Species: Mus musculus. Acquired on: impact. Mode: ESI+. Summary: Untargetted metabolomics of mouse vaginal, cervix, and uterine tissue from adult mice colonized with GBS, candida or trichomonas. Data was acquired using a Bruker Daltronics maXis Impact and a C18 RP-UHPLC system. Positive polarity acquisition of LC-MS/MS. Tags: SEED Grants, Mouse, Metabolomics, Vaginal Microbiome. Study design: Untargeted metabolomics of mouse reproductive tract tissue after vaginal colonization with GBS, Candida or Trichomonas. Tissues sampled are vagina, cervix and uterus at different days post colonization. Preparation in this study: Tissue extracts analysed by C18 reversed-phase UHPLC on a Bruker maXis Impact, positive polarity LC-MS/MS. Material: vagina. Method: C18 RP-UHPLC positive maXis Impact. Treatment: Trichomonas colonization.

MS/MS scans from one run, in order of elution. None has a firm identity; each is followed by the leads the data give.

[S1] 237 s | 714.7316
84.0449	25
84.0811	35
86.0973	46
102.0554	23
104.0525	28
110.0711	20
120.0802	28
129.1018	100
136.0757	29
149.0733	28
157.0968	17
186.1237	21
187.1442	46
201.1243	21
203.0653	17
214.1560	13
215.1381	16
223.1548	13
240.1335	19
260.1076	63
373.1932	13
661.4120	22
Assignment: Low-mass fragments fit 136.0757 C8H10NO+, 120.0802 C8H10N+, 102.0554 C4H8NO2+, 84.0811 C5H10N+, 84.0449 C4H6NO+.

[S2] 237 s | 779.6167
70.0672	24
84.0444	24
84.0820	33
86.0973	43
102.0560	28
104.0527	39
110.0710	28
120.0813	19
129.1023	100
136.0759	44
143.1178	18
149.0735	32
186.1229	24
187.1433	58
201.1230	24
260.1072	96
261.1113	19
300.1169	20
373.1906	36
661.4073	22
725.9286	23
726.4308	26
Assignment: Low-mass fragments fit 143.1178 C7H15N2O+, 136.0759 C8H10NO+, 129.1023 C6H13N2O+, 120.0813 C8H10N+, 110.0710 C5H8N3+, 84.0444 C4H6NO+.

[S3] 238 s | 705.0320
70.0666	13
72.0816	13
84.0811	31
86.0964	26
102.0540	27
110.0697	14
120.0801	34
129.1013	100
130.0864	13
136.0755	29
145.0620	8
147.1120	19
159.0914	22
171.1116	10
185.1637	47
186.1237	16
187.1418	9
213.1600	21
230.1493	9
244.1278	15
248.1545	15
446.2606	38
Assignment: Low-mass fragments fit 159.0914 C10H11N2+, 147.1120 C6H15N2O2+, 130.0864 C6H12NO2+, 120.0801 C8H10N+, 102.0540 C4H8NO2+, 86.0964 C5H12N+, 84.0811 C5H10N+, 72.0816 C4H10N+.
